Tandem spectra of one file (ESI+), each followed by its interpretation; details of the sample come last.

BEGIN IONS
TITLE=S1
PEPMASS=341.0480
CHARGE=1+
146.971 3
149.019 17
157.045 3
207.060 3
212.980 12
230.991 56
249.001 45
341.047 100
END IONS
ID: Tentatively O=S(=O)(O)CC1OC(OCC(O)CO)C(O)C(O)C1O or a related isomer (C9H18O10S, [M+Na]+). Confidence 0.51. Eluted at 45 s.
Candidates for C9H18O10S [M+Na]+, with the chance of each: O=S(=O)(O)CC1OC(OCC(O)CO)C(O)C(O)C1O (42%); O=S(=O)(O)CC1OC(OC(CO)CO)C(O)C(O)C1O (31%); other (27%)
Peak formulas, by exact mass: m/z 146.971 C2H4NaO4S+ loss of C7H14O6; m/z 157.045 C5H10NaO4+ loss of C4H8O6S; m/z 249.001 C6H10NaO7S+ loss of C3H8O3; m/z 341.047 C9H18NaO10S+ (precursor)

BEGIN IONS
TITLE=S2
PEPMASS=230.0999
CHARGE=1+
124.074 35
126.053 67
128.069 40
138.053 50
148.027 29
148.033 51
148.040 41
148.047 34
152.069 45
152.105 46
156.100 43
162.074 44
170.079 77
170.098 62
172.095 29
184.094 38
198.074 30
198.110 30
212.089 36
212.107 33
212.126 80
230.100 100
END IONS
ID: Ion formula probably C10H16NO5+. Confidence 0.82. Eluted at 91 s.
Peak formulas, by exact mass: m/z 124.074 C7H10NO+ loss of C3H6O4; m/z 126.053 C6H8NO2+ loss of C4H8O3; m/z 128.069 C6H10NO2+ loss of C4H6O3; m/z 138.053 C7H8NO2+ loss of C3H8O3; m/z 152.069 C8H10NO2+ loss of C2H6O3; m/z 152.105 C9H14NO+ loss of CH2O4; m/z 156.100 C8H14NO2+ loss of C2H2O3; m/z 162.074 C6H12NO4+ loss of C4H4O; m/z 170.079 C8H12NO3+ loss of C2H4O2; m/z 172.095 C8H14NO3+ loss of C2H2O2; m/z 184.094 C9H14NO3+ loss of CH2O2; m/z 198.074 C9H12NO4+ loss of CH4O; m/z 212.089 C10H14NO4+ loss of H2O; m/z 230.100 C10H16NO5+ (precursor)

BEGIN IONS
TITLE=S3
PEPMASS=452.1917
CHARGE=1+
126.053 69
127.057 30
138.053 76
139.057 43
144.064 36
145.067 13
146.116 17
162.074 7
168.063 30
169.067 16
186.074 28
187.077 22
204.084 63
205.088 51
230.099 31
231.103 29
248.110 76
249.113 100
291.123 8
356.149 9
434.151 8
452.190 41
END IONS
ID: Ion formula probably C20H30N5O5S+. Confidence 0.59. Eluted at 92 s.
Peak formulas, by exact mass: m/z 126.053 C6H8NO2+; m/z 138.053 C7H8NO2+; m/z 139.057 C8H11S+; m/z 144.064 C6H10NO3+; m/z 146.116 C7H16NO2+; m/z 162.074 C6H12NO4+; m/z 168.063 C8H10NO3+; m/z 169.067 C9H13OS+; m/z 186.074 C8H12NO4+; m/z 187.077 C9H15O2S+; m/z 204.084 C8H14NO5+; m/z 205.088 C9H17O3S+; m/z 230.099 C10H16NO5+; m/z 231.103 C11H19O3S+; m/z 452.190 C20H30N5O5S+ (precursor)

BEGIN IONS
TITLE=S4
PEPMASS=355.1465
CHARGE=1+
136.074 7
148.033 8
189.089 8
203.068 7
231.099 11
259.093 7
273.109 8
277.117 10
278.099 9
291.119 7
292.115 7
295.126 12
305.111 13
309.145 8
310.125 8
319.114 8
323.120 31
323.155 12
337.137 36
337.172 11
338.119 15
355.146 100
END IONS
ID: Ion formula probably C16H23N2O7+. Confidence 0.88. Eluted at 153 s.
Peak formulas, by exact mass: m/z 136.074 C8H10NO+; m/z 189.089 C12H13O2+ loss of C4H10N2O5; m/z 203.068 C12H11O3+ loss of C4H12N2O4; m/z 231.099 C14H15O3+ loss of C2H8N2O4; m/z 259.093 C15H15O4+ loss of CH8N2O3; m/z 278.099 C14H16NO5+ loss of C2H7NO2; m/z 292.115 C15H18NO5+ loss of CH5NO2; m/z 295.126 C14H19N2O5+ loss of C2H4O2; m/z 310.125 C15H20NO6+ loss of CH3NO; m/z 323.120 C15H19N2O6+ loss of CH4O; m/z 338.119 C16H20NO7+ loss of NH3; m/z 355.146 C16H23N2O7+ (precursor)

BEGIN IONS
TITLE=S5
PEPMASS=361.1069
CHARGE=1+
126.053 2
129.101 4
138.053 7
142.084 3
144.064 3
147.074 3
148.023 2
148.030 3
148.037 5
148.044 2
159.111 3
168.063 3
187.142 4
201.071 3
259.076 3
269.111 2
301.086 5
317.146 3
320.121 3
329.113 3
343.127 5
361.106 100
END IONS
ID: Neutral losses: C2H4O2 to 301.086. Small ions: 159.111 C7H15N2O2+, 147.074 C5H11N2O3+, 144.064 C6H10NO3+, 142.084 C7H12NO2+, 138.053 C7H8NO2+, 129.101 C6H13N2O+, 126.053 C6H8NO2+. Eluted at 115 s.

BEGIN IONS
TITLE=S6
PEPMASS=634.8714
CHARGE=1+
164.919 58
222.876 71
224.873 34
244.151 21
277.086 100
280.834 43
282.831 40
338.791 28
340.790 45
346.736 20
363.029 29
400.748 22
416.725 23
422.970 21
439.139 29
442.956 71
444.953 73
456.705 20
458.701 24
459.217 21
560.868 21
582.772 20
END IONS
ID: Likely inorganic or metal-containing ion. Confidence 0.65. Eluted at 37 s.

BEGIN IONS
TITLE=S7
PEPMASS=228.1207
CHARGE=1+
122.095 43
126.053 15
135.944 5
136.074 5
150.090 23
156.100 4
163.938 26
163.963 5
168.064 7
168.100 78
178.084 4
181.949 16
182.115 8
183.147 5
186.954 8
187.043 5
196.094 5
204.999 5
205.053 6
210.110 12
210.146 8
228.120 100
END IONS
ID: Ion C11H18NO4+, likely [M+H]+ of C11H17NO4; structure open. Confidence 0.71. Eluted at 72 s.
Peak formulas, by exact mass: m/z 122.095 C8H12N+ loss of C3H6O4; m/z 126.053 C6H8NO2+ loss of C5H10O2; m/z 136.074 C8H10NO+ loss of C3H8O3; m/z 150.090 C9H12NO+ loss of C2H6O3; m/z 156.100 C8H14NO2+ loss of C3H4O2; m/z 168.064 C8H10NO3+ loss of C3H8O; m/z 168.100 C9H14NO2+ loss of C2H4O2; m/z 178.084 C10H12NO2+ loss of CH6O2; m/z 182.115 C10H16NO2+ loss of CH2O2; m/z 196.094 C10H14NO3+ loss of CH4O; m/z 210.110 C11H16NO3+ loss of H2O; m/z 228.120 C11H18NO4+ (precursor)

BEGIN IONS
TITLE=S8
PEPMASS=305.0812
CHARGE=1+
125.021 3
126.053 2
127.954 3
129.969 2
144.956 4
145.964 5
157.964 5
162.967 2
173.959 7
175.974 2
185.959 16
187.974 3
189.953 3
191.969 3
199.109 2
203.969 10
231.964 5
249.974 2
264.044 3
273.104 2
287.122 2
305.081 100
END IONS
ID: Small ions: 125.021 C6H5O3+. Eluted at 57 s.

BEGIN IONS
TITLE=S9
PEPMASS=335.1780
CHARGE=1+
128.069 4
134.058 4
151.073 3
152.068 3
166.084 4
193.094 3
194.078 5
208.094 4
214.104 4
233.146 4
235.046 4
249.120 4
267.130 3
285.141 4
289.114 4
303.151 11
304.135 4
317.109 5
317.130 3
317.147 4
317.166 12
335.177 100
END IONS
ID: Neutral losses: H2O to 317.166, CH5N to 304.135, CH4O to 303.151. Small ions: 128.069 C6H10NO2+. Eluted at 83 s.

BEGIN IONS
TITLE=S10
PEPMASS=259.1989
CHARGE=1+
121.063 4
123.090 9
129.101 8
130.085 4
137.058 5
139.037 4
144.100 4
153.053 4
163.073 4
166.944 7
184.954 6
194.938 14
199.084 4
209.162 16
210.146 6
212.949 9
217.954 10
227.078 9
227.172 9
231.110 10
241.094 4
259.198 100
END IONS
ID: Ion formula probably C13H27N2O3+. The call may need more than this one scan. Eluted at 150 s.

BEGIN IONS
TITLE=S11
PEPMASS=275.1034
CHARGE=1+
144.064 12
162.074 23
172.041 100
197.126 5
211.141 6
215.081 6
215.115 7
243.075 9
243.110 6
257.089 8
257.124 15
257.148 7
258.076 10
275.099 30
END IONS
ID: Ion formula probably C11H19N2O4S+. Confidence 0.75. Eluted at 136 s.
Peak formulas, by exact mass: m/z 144.064 C6H10NO3+ loss of C5H9NOS; m/z 162.074 C6H12NO4+ loss of C5H7NS; m/z 172.041 C7H10NO2S+ loss of C4H9NO2; m/z 197.126 C10H17N2O2+ loss of CH2O2S; m/z 211.141 C11H19N2O2+ loss of O2S; m/z 258.076 C11H16NO4S+ loss of NH3

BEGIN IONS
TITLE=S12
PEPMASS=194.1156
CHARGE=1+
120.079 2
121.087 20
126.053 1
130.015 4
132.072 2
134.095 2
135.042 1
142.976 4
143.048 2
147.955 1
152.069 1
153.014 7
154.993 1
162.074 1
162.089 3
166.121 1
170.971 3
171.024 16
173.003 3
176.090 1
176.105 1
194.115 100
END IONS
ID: Ion C11H16NO2+, likely [M+H]+ of C11H15NO2; structure open. Eluted at 49 s.

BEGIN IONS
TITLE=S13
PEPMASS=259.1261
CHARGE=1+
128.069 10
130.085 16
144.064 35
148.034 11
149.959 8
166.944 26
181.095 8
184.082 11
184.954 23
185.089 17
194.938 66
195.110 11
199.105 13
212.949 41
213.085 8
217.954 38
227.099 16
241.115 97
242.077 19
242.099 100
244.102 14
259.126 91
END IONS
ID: Ion C11H19N2O5+, likely [M+H]+ of C11H18N2O5; structure open. Confidence 0.85. Eluted at 84 s.
Peak formulas, by exact mass: m/z 128.069 C6H10NO2+ loss of C5H9NO3; m/z 130.085 C6H12NO2+ loss of C5H7NO3; m/z 144.064 C6H10NO3+ loss of C5H9NO2; m/z 181.095 C9H13N2O2+ loss of C2H6O3; m/z 184.082 C8H12N2O3+•; m/z 185.089 C8H13N2O3+ loss of C3H6O2; m/z 195.110 C10H15N2O2+ loss of CH2O2 + H2O; m/z 199.105 C9H15N2O3+ loss of C2H4O2; m/z 213.085 C9H13N2O4+ loss of C2H6O; m/z 227.099 C10H15N2O4+ loss of CH4O; m/z 241.115 C11H17N2O4+ loss of H2O; m/z 242.099 C11H16NO5+ loss of NH3; m/z 259.126 C11H19N2O5+ (precursor)

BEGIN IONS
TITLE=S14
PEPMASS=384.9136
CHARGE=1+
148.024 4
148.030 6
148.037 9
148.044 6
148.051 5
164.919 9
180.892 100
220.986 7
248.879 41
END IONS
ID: Likely inorganic or metal-containing ion. Confidence 0.80. Eluted at 35 s.

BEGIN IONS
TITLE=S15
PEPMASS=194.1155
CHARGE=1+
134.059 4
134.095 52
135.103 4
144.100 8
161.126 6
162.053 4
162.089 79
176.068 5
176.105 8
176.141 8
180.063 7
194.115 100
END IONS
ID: Ion C11H16NO2+, likely [M+H]+ of C11H15NO2; structure open. Confidence 0.85. Eluted at 125 s.
Peak formulas, by exact mass: m/z 134.059 C8H8NO+ loss of C3H8O; m/z 134.095 C9H12N+ loss of C2H4O2; m/z 144.100 C7H14NO2+ loss of C4H2; m/z 162.089 C10H12NO+ loss of CH4O; m/z 176.105 C11H14NO+ loss of H2O; m/z 194.115 C11H16NO2+ (precursor)

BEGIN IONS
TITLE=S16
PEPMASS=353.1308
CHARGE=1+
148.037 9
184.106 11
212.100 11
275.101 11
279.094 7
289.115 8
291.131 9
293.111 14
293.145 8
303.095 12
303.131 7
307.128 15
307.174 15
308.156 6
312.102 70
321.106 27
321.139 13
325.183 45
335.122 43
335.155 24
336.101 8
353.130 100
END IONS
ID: Ion formula probably C16H21N2O7+. A better scan would help confirm this. Eluted at 129 s.

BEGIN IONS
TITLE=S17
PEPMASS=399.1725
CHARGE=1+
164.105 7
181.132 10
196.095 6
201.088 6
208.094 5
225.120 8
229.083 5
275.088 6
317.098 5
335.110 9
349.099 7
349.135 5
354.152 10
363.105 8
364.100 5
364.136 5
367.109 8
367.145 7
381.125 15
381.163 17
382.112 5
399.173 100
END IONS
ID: Neutral losses: CH4O to 367.145, H2O + NH3 to 364.136, CH3NO to 354.152, C8H13NO5 to 196.095. Small ions: 164.105 C10H14NO+. Eluted at 145 s.

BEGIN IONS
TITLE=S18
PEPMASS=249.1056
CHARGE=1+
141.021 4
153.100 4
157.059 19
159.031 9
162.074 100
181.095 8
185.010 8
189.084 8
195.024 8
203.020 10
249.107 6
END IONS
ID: Ion C9H17N2O6+, likely [M+H]+ of C9H16N2O6; structure open. Confidence 0.73. Eluted at 74 s.
Peak formulas, by exact mass: m/z 153.100 C8H13N2O+ loss of CH4O5; m/z 157.059 C6H9N2O3+ loss of C3H8O3; m/z 162.074 C6H12NO4+ loss of C3H5NO2; m/z 189.084 C7H13N2O4+ loss of C2H4O2; m/z 249.107 C9H17N2O6+ (precursor)

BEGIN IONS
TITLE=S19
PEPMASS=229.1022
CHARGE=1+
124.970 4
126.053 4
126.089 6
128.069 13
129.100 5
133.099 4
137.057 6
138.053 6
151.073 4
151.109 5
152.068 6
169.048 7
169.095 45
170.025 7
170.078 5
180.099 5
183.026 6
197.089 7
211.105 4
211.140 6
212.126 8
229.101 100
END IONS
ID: Ion formula probably C9H18NaO5+. The call may need more than this one scan. Eluted at 103 s.

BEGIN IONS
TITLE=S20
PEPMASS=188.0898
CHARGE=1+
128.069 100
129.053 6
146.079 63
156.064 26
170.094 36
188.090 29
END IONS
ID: Ion C8H14NO4+, likely [M+H]+ of C8H13NO4; structure open. Confidence 0.84. Eluted at 145 s.
Candidates for C8H13NO4 [M+H]+, with the chance of each: methyl (2S,4R)-1-acetyl-4-hydroxypyrrolidine-2-carboxylate, COC(=O)C1CC(O)CN1C(C)=O (9%); methyl (Z)-2-acetamido-4-methoxybut-2-enoate, COCC=C(NC(C)=O)C(=O)OC (6%); other (85%)
Peak formulas, by exact mass: m/z 128.069 C6H10NO2+ loss of C2H4O2; m/z 129.053 C6H9O3+ loss of C2H5NO; m/z 146.079 C6H12NO3+ loss of C2H2O; m/z 156.064 C7H10NO3+ loss of CH4O; m/z 188.090 C8H14NO4+ (precursor)

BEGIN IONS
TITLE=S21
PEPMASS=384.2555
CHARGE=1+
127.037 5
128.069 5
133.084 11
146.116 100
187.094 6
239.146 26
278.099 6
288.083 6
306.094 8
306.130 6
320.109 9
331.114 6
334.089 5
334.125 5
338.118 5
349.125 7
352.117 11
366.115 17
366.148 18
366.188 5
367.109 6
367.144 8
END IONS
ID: Small ions: 146.116 C7H16NO2+, 133.084 C6H13O3+, 128.069 C6H10NO2+, 127.037 C6H7O3+. Formula candidates: C17H38NO8+, score 0.14. Eluted at 120 s.

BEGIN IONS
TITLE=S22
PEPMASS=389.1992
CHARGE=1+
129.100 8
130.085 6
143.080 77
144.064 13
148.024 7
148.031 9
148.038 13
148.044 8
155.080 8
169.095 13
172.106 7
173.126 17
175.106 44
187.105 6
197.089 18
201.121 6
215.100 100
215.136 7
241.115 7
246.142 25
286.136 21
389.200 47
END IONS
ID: Ion C16H29N4O7+, likely [M+H]+ of C16H28N4O7; structure open. Confidence 0.85. Eluted at 106 s.
Peak formulas, by exact mass: m/z 129.100 C6H13N2O+; m/z 130.085 C6H12NO2+; m/z 143.080 C6H11N2O2+; m/z 144.064 C6H10NO3+; m/z 148.038 C8H6NO2+; m/z 155.080 C7H11N2O2+; m/z 169.095 C8H13N2O2+; m/z 172.106 C7H14N3O2+; m/z 173.126 C8H17N2O2+; m/z 175.106 C7H15N2O3+; m/z 187.105 C8H15N2O3+; m/z 197.089 C9H13N2O3+ loss of C7H16N2O4; m/z 201.121 C9H17N2O3+ loss of C7H12N2O4; m/z 215.100 C9H15N2O4+ loss of C7H14N2O3; m/z 215.136 C10H19N2O3+ loss of C6H10N2O4; m/z 241.115 C11H17N2O4+ loss of C5H12N2O3; m/z 246.142 C10H20N3O4+ loss of C6H9NO3; m/z 286.136 C12H20N3O5+ loss of C4H9NO2; m/z 389.200 C16H29N4O7+ (precursor)

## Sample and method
MS platform: Orbitrap Fusion
Preparation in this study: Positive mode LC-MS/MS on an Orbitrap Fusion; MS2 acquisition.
Study design: Interlaboratory comparison of LC-MS profiling of marine dissolved organic matter and algal extracts. Samples include algal extract alone, a marine DOM matrix, and mixtures of algal extract with the matrix at different proportions.
Sample: method: positive mode, MS2, Orbitrap Fusion
Project: DOM Interlab-LCMS 2021 - lab20
